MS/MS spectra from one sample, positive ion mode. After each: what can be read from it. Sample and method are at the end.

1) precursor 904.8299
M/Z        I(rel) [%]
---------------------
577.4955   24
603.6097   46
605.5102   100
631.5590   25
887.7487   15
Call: Tentative composition C57H110NO6+. A better scan would help confirm this. Eluted at 28.6 min.

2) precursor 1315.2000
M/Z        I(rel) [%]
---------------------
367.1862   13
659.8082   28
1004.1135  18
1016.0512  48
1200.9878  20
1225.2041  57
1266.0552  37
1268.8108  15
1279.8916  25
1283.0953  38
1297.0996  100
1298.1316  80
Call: Ion formula C90H156NO4+; adduct and structure open. Another ion of the same compound would help confirm this. Eluted at 28.6 min.

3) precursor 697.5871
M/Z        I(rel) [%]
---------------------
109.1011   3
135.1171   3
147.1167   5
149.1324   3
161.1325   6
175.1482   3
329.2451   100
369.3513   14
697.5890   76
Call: A weak lead: CE 20:3, C47H78O2, [M+Na]+. Eluted at 28.6 min.
Assigned peaks: 147.1167: C11H15+ | 161.1325: C12H17+ | 329.2451: C20H34NaO2+ | 369.3513: C27H45+ | 697.5890: C47H78NaO2+ (precursor)

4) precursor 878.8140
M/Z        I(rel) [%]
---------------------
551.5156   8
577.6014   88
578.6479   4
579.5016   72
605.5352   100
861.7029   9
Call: Tentative composition C55H108NO6+. Eluted at 28.6 min.

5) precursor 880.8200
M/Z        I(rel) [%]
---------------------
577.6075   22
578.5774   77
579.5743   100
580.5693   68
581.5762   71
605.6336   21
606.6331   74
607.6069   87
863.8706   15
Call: Tentative composition C55H108NO6+. What was isolated is the M+2 isotope of that ion. Eluted at 28.6 min.

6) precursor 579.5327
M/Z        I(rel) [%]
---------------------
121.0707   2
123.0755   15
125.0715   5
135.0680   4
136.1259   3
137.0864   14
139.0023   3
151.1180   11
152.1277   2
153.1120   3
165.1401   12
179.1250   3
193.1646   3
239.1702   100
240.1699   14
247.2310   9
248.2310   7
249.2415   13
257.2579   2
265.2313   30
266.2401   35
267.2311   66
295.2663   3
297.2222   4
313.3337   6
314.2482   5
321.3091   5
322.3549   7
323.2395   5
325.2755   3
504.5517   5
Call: Ion formula C37H71O4+; adduct and structure open. A better scan would help confirm this. Eluted at 28.7 min.

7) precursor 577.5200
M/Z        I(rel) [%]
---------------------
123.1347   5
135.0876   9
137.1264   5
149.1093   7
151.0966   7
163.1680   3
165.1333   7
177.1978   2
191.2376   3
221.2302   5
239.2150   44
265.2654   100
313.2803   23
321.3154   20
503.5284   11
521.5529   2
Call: Tentative composition C37H69O4+. A better scan would help confirm this. Eluted at 28.7 min.

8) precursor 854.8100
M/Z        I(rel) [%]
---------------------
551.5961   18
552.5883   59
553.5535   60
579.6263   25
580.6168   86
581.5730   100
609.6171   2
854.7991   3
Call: Tentative composition C53H106NO6+. What was isolated is the M+2 isotope of that ion. Eluted at 28.7 min.

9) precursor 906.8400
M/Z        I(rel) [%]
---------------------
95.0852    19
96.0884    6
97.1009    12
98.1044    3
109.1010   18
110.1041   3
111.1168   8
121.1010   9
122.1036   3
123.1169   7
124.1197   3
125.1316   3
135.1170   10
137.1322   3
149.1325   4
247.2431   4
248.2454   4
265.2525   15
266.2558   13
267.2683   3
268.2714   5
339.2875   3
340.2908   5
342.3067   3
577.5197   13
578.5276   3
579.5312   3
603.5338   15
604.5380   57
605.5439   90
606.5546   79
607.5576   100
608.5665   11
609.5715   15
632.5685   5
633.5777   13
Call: Tentative composition C57H110NO6+. What was isolated is the M+2 isotope of that ion. Eluted at 28.7 min.

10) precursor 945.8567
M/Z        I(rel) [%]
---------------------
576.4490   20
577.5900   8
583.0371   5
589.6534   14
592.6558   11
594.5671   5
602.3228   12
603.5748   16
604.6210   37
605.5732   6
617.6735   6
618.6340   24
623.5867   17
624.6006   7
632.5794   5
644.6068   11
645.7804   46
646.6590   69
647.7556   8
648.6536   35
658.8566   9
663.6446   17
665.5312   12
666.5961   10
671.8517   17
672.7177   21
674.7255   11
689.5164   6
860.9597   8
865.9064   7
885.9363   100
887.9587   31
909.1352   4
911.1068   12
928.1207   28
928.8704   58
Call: Tentative composition C59H113N2O6+. Another ion of the same compound would help confirm this. Eluted at 28.8 min.

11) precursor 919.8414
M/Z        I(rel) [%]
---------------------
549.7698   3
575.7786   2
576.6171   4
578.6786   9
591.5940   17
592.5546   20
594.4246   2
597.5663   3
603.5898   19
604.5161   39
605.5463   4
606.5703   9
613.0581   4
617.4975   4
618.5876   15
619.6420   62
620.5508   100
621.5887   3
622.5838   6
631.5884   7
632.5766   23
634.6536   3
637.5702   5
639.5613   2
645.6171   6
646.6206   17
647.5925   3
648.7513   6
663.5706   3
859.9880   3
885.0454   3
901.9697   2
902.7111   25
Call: Tentative composition C57H111N2O6+. Another ion of the same compound would help confirm this. Eluted at 28.8 min.

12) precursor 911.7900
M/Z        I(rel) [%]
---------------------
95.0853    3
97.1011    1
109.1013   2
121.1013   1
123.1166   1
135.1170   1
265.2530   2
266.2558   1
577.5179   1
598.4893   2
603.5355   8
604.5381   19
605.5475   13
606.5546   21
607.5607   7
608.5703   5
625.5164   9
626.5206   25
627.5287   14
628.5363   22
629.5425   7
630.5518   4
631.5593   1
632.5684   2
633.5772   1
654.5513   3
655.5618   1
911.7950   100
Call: Tentative composition C57H106NaO6+. What was isolated is the M+2 isotope of that ion. Eluted at 28.8 min.

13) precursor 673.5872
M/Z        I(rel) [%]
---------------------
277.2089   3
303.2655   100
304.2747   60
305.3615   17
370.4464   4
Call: Likely formula C45H78O2 ([M+Na]+, ion C45H78NaO2+). A better scan would help confirm this. Eluted at 28.9 min.
Assigned peaks: 303.2655: C19H36NaO+ | 304.2747: C21H36O+•

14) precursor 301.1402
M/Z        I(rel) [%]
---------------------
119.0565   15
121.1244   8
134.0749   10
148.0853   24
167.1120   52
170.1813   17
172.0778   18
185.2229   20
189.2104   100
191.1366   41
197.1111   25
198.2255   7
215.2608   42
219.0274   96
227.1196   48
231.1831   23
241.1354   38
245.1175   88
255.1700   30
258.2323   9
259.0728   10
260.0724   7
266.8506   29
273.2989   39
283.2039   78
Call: Tentative composition C16H22NaO4+. Much of the strong signal is not assigned to this ion. Eluted at 28.9 min.

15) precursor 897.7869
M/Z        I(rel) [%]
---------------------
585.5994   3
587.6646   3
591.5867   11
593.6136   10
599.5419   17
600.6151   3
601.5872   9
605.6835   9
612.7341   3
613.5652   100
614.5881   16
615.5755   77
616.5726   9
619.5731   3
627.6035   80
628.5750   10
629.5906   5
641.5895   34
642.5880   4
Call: Tentative composition C56H106NaO6+. A better scan would help confirm this. Eluted at 28.9 min.

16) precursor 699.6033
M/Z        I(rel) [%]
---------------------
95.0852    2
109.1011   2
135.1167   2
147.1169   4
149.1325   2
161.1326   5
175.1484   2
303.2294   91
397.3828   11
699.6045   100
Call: [M+Na]+ of C47H80O2; probably SE 29:1/18:2, CCCCCC=CCC=CCCCCCCCC(=O)OC1CCC2(C)C(=CCC3C2CCC2(C)C(C(C)CCC(CC)C(C)C)CCC32)C1 or a near isomer. Eluted at 28.9 min.
Assigned peaks: 147.1169: C11H15+ | 161.1326: C12H17+ | 303.2294: C18H32NaO2+ | 397.3828: C29H49+ | 699.6045: C47H80NaO2+ (precursor)
Possible structures for C47H80O2 [M+Na]+ (probability): SE 29:1/18:2, CCCCCC=CCC=CCCCCCCCC(=O)OC1CCC2(C)C(=CCC3C2CCC2(C)C(C(C)CCC(CC)C(C)C)CCC32)C1, p=80% | not listed, p=20%

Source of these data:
Acquired on: LTQ Velos ETD
This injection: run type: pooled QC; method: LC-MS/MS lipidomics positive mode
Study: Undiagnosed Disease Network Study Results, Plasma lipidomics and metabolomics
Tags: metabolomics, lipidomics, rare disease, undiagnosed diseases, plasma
